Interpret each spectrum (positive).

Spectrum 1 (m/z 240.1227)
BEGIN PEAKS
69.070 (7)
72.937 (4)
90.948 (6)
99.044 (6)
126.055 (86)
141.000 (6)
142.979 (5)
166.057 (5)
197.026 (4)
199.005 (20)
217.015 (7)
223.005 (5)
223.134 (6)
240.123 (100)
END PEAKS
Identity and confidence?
Likely formula C12H17NO4 ([M+H]+, ion C12H18NO4+). This scan alone may not settle the call. Estimated probability 0.76. Retention time: 2.4 min.
Annotated peaks: 240.123: C12H18NO4+ (precursor) | 126.055: C6H8NO2+ | 99.044: C5H7O2+ | 69.070: C5H9+

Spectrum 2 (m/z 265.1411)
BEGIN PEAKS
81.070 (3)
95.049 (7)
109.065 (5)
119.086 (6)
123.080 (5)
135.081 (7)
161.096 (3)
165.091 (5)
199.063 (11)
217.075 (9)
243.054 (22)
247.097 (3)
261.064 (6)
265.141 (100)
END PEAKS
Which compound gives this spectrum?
Likely formula C13H22O4 ([M+Na]+, ion C13H22NaO4+). This ion alone may not settle the call. Estimated probability 0.85. Retention time: 2.4 min.
Annotated peaks: 265.141: C13H22NaO4+ (precursor) | 165.091: C10H13O2+ | 161.096: C11H13O+ | 135.081: C9H11O+ | 123.080: C8H11O+ | 119.086: C9H11+ | 109.065: C7H9O+ | 95.049: C6H7O+ | 81.070: C6H9+

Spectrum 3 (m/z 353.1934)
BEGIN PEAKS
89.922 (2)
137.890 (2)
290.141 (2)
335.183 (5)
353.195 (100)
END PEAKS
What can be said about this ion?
Best ion formula, uncertain: C17H30NaO6+. This scan alone may not settle the call. Retention time: 2.4 min.

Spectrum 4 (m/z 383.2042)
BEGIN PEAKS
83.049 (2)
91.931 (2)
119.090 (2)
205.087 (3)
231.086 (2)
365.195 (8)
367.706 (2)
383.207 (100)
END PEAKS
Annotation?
Precursor loses H2O to 365.195. Small ions: 83.049 C5H7O+. Tentative formulas, best first: C14H32N4O6P+ (63% of fragment height). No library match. Retention time: 2.4 min.

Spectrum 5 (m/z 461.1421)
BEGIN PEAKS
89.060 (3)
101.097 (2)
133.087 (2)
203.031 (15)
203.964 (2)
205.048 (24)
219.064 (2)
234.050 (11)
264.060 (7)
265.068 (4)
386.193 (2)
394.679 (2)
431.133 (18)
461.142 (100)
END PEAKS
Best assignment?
Likely formula C21H26O10 ([M+Na]+, ion C21H26NaO10+). Estimated probability 0.87. Retention time: 2.4 min.
Possible structures for C21H26O10 [M+Na]+ (probability): 16% COc1cc(C(O)C(CO)Oc2c(OC)cc(C(=O)C(O)CO)cc2OC)ccc1O (in silico) | 84% other
Annotated peaks: 461.142: C21H26NaO10+ (precursor) | 431.133: C20H24NaO9+ (CH2O lost) | 265.068: C11H14NaO6+ | 264.060: C11H13NaO6+• | 234.050: C10H11NaO5+• | 205.048: C9H10NaO4+ | 203.031: C9H8NaO4+ | 133.087: C6H13O3+ | 101.097: C6H13O+ | 89.060: C4H9O2+

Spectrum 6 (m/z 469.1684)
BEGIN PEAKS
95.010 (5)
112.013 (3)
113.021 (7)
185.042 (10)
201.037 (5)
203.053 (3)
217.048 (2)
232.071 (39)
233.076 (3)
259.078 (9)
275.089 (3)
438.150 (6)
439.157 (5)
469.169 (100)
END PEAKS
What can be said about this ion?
[M+Na]+ of C20H30O11; a weak lead is COc1cc(C=CCO)cc(OC)c1OC(CO)COC1OC(CO)C(O)C(O)C1O or something close to it. Likely class: Organooxygen compounds. Estimated probability 0.64. Retention time: 2.4 min.
Possible structures for C20H30O11 [M+Na]+ (probability): 64% COc1cc(C=CCO)cc(OC)c1OC(CO)COC1OC(CO)C(O)C(O)C1O | 36% other
Annotated peaks: 469.169: C20H30NaO11+ (precursor) | 439.157: C19H28NaO10+ (CH2O lost) | 438.150: C19H27NaO10+• | 275.089: C13H16NaO5+ | 259.078: C9H16NaO7+ | 232.071: C11H13NaO4+• | 217.048: C10H10NaO4+ | 203.053: C6H12NaO6+ | 201.037: C6H10NaO6+ | 185.042: C6H10NaO5+ | 113.021: C3H6NaO3+ | 95.010: C3H4NaO2+

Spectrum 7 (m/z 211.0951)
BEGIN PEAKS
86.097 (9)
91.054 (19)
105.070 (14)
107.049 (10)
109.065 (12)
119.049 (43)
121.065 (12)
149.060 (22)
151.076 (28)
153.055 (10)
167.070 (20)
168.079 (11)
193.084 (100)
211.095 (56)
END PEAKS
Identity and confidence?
Precursor loses H2O to 193.084. Small ions: 153.055 C8H9O3+, 121.065 C8H9O+, 109.065 C7H9O+, 107.049 C7H7O+, 105.070 C8H9+, 91.054 C7H7+. Often a marker: 91.054 (benzyl or tropylium); isomers are possible. Formula: undetermined. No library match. Retention time: 2.5 min.

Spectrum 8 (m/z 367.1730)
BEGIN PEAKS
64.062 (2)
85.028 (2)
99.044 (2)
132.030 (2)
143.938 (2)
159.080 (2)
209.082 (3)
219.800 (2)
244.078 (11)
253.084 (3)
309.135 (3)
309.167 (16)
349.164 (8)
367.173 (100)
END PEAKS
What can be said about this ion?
Best ion formula, uncertain: C17H28NaO7+. Estimated probability 0.79. Retention time: 2.5 min.
Annotated peaks: 367.173: C17H28NaO7+ (precursor) | 349.164: C17H26NaO6+ (H2O lost) | 309.167: C15H26NaO5+ (C2H2O2 lost) | 209.082: C11H13O4+ | 159.080: C11H11O+ | 99.044: C5H7O2+ | 85.028: C4H5O2+

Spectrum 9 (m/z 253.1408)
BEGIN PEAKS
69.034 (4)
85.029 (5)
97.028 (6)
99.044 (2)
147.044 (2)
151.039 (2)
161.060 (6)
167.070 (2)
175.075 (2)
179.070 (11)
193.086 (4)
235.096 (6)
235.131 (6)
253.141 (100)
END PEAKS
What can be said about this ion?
Precursor loses H2O to 235.131. Small ions: 99.044 C5H7O2+, 85.029 C4H5O2+, 69.034 C4H5O+. Formula: undetermined. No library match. Retention time: 2.5 min.

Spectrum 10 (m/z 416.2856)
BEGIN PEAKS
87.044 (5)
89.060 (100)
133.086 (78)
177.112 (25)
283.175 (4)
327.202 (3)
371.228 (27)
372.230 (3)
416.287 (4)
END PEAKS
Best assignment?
Likely formula C18H38O9 ([M+NH4]+, ion C18H42NO9+). Estimated probability 0.84. Retention time: 2.5 min.
Possible structures for C18H38O9 [M+NH4]+ (probability): 41% 3,6,9,12,15,18,21,24-octaoxahexacosan-1-ol, CCOCCOCCOCCOCCOCCOCCOCCOCCO | 59% other
Annotated peaks: 416.287: C18H42NO9+ (precursor) | 371.228: C16H35O9+ (C2H7N lost) | 177.112: C8H17O4+ | 133.086: C6H13O3+ | 89.060: C4H9O2+ | 87.044: C4H7O2+

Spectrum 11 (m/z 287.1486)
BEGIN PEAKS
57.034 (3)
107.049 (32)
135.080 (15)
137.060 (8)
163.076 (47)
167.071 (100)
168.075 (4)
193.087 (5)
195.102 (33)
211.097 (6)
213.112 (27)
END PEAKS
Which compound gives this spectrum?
Tentatively COc1cc(CCCO)cc(OC)c1OC(CO)CO (C14H22O6, [M+H]+). Likely class: Benzene and substituted derivatives. Estimated probability 0.67. Retention time: 2.5 min.
Possible structures for C14H22O6 [M+H]+ (probability): 67% COc1cc(CCCO)cc(OC)c1OC(CO)CO | 33% other
Annotated peaks: 213.112: C11H17O4+ (C3H6O2 lost) | 211.097: C11H15O4+ (C3H8O2 lost) | 195.102: C11H15O3+ (C3H8O3 lost) | 193.087: C11H13O3+ (C3H10O3 lost) | 167.071: C9H11O3+ | 137.060: C8H9O2+ | 135.080: C9H11O+ | 107.049: C7H7O+

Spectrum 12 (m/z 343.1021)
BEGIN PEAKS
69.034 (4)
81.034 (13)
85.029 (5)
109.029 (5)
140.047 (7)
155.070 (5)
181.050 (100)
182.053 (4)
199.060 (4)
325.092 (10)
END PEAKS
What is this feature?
[M+H-H2O]+ of C15H20O10; a weak lead is COc1cc(C(=O)OCC2OC(O)C(O)C(O)C2O)cc(OC)c1O or something close to it. Likely class: Tannins. Estimated probability 0.52. Retention time: 2.5 min.
Possible structures for C15H20O10 [M+H-H2O]+ (probability): 41% COc1cc(C(=O)OCC2OC(O)C(O)C(O)C2O)cc(OC)c1O | 5% Benzoic acid + 1O, 2MeO, O-Hex, COc1cc(C(=O)OC2OC(CO)C(O)C(O)C2O)cc(OC)c1O | 54% other
Annotated peaks: 325.092: C15H17O8+ (H2O lost) | 181.050: C9H9O4+ | 155.070: C8H11O3+ | 109.029: C6H5O2+ | 85.029: C4H5O2+ | 81.034: C5H5O+ | 69.034: C4H5O+

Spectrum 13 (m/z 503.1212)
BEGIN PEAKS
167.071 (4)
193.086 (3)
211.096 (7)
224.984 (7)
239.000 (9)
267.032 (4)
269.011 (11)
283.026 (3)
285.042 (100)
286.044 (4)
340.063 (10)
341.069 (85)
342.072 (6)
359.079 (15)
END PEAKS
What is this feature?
Precursor loses C6H10O5 to 341.069. Tentative formulas, best first: C21H27O12S+ (92% of fragment height). The first would be C21H26O12S as [M+H]+. Under C21H27O12S+: fragments: 359.079 C15H19O8S+, 341.069 C15H17O7S+, 285.042 C12H13O6S+, 269.011 C11H9O6S+, 239.000 C10H7O5S+, 224.984 C9H5O5S+, 211.096 C11H15O4+. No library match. Retention time: 2.5 min.

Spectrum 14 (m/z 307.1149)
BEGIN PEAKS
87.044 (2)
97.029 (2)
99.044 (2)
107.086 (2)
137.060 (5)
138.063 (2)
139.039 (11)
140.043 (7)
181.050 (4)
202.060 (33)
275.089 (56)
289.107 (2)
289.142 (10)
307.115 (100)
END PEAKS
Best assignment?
Likely formula C14H20O6 ([M+Na]+, ion C14H20NaO6+). Estimated probability 0.78. Retention time: 2.5 min.
Annotated peaks: 307.115: C14H20NaO6+ (precursor) | 275.089: C13H16NaO5+ (CH4O lost) | 202.060: C10H11NaO3+• | 181.050: C9H9O4+ | 139.039: C7H7O3+ | 137.060: C8H9O2+

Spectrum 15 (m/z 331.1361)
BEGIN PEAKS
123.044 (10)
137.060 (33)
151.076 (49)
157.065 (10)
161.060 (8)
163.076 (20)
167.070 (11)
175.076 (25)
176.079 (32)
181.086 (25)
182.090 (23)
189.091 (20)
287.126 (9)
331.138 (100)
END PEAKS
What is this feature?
Small ions: 123.044 C7H7O2+. Formula: undetermined. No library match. Retention time: 2.5 min.

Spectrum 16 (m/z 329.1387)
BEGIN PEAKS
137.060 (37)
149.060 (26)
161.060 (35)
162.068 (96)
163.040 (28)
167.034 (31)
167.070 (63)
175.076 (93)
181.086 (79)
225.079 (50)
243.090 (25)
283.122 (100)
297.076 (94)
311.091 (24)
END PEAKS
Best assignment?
The ion is C19H21O5+. This scan alone may not settle the call. Estimated probability 0.93. Retention time: 2.5 min.
Annotated peaks: 181.086: C10H13O3+ | 175.076: C11H11O2+ | 167.070: C9H11O3+ | 167.034: C8H7O4+ | 163.040: C9H7O3+ | 162.068: C10H10O2+• | 161.060: C10H9O2+ | 149.060: C9H9O2+ | 137.060: C8H9O2+

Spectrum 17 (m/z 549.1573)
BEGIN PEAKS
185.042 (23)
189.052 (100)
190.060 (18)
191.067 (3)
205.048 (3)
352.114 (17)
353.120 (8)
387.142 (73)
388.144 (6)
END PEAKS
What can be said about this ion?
Best ion formula, uncertain: C24H30NaO13+. This scan alone may not settle the call. Estimated probability 0.71. Retention time: 2.6 min.
Annotated peaks: 387.142: C19H24NaO7+ | 353.120: C15H22NaO8+ | 352.114: C15H21NaO8+• | 190.060: C9H11NaO3+• | 189.052: C9H10NaO3+ | 185.042: C6H10NaO5+

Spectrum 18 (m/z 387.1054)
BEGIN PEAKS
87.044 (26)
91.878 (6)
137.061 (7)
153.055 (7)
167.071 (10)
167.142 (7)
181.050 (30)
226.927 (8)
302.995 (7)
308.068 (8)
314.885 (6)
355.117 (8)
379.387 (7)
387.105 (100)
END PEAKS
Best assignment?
Best ion formula, uncertain: C18H20NaO8+. This scan alone may not settle the call. Estimated probability 0.72. Retention time: 2.6 min.
Annotated peaks: 387.105: C18H20NaO8+ (precursor) | 181.050: C9H9O4+ | 167.071: C9H11O3+ | 153.055: C8H9O3+ | 137.061: C8H9O2+ | 87.044: C4H7O2+

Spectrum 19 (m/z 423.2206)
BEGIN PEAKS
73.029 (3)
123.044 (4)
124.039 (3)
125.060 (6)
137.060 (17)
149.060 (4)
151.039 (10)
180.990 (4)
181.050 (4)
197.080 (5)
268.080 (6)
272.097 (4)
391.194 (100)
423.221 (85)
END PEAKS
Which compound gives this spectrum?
Best ion formula, uncertain: C17H36NaO10+. This ion alone may not settle the call. Estimated probability 0.68. Retention time: 2.6 min.
Annotated peaks: 423.221: C17H36NaO10+ (precursor) | 391.194: C16H32NaO9+ (CH4O lost) | 197.080: C10H13O4+ | 151.039: C8H7O3+ | 137.060: C8H9O2+ | 125.060: C7H9O2+

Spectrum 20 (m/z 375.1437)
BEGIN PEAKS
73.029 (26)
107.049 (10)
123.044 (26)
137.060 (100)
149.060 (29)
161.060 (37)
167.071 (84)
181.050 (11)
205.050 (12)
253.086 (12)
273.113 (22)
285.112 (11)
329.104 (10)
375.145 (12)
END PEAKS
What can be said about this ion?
Likely formula C20H22O7 ([M+H]+, ion C20H23O7+). Estimated probability 0.76. Retention time: 2.6 min.
Possible structures (probability): 38% COc1cc(C2Oc3c(OC)cc(C(=O)CCO)cc3C2CO)ccc1O as [M+H]+ | 4% COc1cc(C(O)C(CO)Oc2ccc(C(=O)CCO)cc2OC)ccc1O as [M+H-H2O]+ | 58% other
Annotated peaks: 375.145: C20H23O7+ (precursor) | 329.104: C18H17O6+ (C2H6O lost) | 285.112: C17H17O4+ (C3H6O3 lost) | 273.113: C16H17O4+ | 253.086: C16H13O3+ | 205.050: C11H9O4+ | 181.050: C9H9O4+ | 167.071: C9H11O3+ | 161.060: C10H9O2+ | 149.060: C9H9O2+ | 137.060: C8H9O2+ | 123.044: C7H7O2+ | 107.049: C7H7O+ | 73.029: C3H5O2+

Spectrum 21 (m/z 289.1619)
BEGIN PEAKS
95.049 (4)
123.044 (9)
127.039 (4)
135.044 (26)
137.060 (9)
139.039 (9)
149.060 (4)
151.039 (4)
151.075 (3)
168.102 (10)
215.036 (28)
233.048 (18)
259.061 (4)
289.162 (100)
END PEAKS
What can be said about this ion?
The ion is C12H26NaO6+. This ion alone may not settle the call. Retention time: 2.6 min.

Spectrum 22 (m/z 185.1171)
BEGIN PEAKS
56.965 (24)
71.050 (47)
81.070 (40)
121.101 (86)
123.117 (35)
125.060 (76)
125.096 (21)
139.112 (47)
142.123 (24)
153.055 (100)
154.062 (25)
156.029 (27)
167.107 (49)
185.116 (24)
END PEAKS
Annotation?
Likely formula C10H16O3 ([M+H]+, ion C10H17O3+). Estimated probability 0.91. Retention time: 2.6 min.
Annotated peaks: 185.116: C10H17O3+ (precursor) | 167.107: C10H15O2+ (H2O lost) | 139.112: C9H15O+ (CH2O2 lost) | 125.096: C8H13O+ (C2H4O2 lost) | 125.060: C7H9O2+ (C3H8O lost) | 123.117: C9H15+ (CH2O3 lost) | 121.101: C9H13+ (CH2O2 + H2O lost) | 81.070: C6H9+ | 71.050: C4H7O+

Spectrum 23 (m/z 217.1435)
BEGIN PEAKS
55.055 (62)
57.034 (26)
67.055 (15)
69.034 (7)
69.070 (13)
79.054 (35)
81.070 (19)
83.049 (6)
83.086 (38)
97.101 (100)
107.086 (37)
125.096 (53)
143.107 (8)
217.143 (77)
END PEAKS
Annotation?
Tentatively the lipid MG 8:0;O (C11H22O5, [M+H-H2O]+). Estimated probability 0.78. Retention time: 2.6 min.
Annotated peaks: 217.143: C11H21O4+ (precursor) | 143.107: C8H15O2+ (C3H6O2 lost) | 125.096: C8H13O+ (C3H8O3 lost) | 107.086: C8H11+ | 97.101: C7H13+ | 83.086: C6H11+ | 83.049: C5H7O+ | 81.070: C6H9+ | 79.054: C6H7+ | 69.070: C5H9+ | 69.034: C4H5O+ | 67.055: C5H7+ | 57.034: C3H5O+ | 55.055: C4H7+

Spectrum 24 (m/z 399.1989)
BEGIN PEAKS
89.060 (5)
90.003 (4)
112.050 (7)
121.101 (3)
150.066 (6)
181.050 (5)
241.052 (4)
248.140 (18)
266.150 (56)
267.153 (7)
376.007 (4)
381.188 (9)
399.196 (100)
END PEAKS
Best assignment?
Precursor loses H2O to 381.188. Small ions: 121.101 C9H13+, 112.050 C4H6N3O+, 89.060 C4H9O2+. Tentative formulas, best first: C16H27N6O6+ (83% of fragment height). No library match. Retention time: 2.6 min.

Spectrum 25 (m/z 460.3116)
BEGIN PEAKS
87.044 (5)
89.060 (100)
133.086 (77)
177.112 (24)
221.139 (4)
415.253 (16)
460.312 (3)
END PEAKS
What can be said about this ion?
Tentatively PEG-10EO, CCOCCOCCOCCOCCOCCOCCOCCOCCOCCO (C20H42O10, [M+NH4]+). Estimated probability 0.55. Retention time: 2.6 min.
Possible structures for C20H42O10 [M+NH4]+ (probability): 55% PEG-10EO, CCOCCOCCOCCOCCOCCOCCOCCOCCOCCO | 45% other
Annotated peaks: 460.312: C20H46NO10+ (precursor) | 415.253: C18H39O10+ (C2H7N lost) | 177.112: C8H17O4+ | 133.086: C6H13O3+ | 89.060: C4H9O2+ | 87.044: C4H7O2+

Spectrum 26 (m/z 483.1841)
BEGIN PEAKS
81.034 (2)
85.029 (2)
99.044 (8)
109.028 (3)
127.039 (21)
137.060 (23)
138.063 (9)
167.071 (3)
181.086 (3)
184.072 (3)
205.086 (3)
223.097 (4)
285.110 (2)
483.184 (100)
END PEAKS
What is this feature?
Small ions: 167.071 C9H11O3+, 127.039 C6H7O3+, 109.028 C6H5O2+, 99.044 C5H7O2+, 85.029 C4H5O2+, 81.034 C5H5O+. Formula: undetermined. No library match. Retention time: 2.6 min.

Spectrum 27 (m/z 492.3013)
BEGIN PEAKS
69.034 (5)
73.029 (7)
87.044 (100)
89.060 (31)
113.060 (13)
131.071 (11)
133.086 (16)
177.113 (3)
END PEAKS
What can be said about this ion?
[M+NH4]+ of C20H42O12; a weak lead is OCCOCCOCCOCCOCCOOCCOCCOCCOCCOCCO or something close to it. Estimated probability 0.52. Retention time: 2.6 min.
Possible structures for C20H42O12 [M+NH4]+ (probability): 20% OCCOCCOCCOCCOCCOOCCOCCOCCOCCOCCO | 80% other
Annotated peaks: 133.086: C6H13O3+ | 131.071: C6H11O3+ | 113.060: C6H9O2+ | 89.060: C4H9O2+ | 87.044: C4H7O2+ | 73.029: C3H5O2+ | 69.034: C4H5O+

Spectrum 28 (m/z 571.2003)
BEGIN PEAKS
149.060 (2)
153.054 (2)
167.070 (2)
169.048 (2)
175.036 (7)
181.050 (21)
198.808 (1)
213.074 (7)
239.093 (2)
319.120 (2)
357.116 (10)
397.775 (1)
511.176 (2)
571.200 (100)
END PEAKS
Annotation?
Likely formula C24H36O14 ([M+Na]+, ion C24H36NaO14+). Estimated probability 0.78. Retention time: 2.7 min.
Annotated peaks: 571.200: C24H36NaO14+ (precursor) | 357.116: C14H22NaO9+ | 239.093: C12H15O5+ | 213.074: C8H14NaO5+ | 181.050: C9H9O4+ | 175.036: C8H8NaO3+ | 169.048: C6H10NaO4+ | 167.070: C9H11O3+ | 153.054: C8H9O3+ | 149.060: C9H9O2+

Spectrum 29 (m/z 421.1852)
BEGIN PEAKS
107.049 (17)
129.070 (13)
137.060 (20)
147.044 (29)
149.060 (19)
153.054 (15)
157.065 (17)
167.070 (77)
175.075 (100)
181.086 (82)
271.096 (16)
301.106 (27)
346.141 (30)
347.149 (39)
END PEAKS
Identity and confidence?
Likely formula C22H28O8 ([M+H]+, ion C22H29O8+). Estimated probability 0.84. Retention time: 2.7 min.
Annotated peaks: 347.149: C19H23O6+ (C3H6O2 lost) | 346.141: C19H22O6+• | 301.106: C17H17O5+ | 271.096: C16H15O4+ | 181.086: C10H13O3+ | 175.075: C11H11O2+ | 167.070: C9H11O3+ | 157.065: C11H9O+ | 153.054: C8H9O3+ | 149.060: C9H9O2+ | 147.044: C9H7O2+ | 137.060: C8H9O2+ | 129.070: C10H9+ | 107.049: C7H7O+

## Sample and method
MS platform: Q Exactive
Sample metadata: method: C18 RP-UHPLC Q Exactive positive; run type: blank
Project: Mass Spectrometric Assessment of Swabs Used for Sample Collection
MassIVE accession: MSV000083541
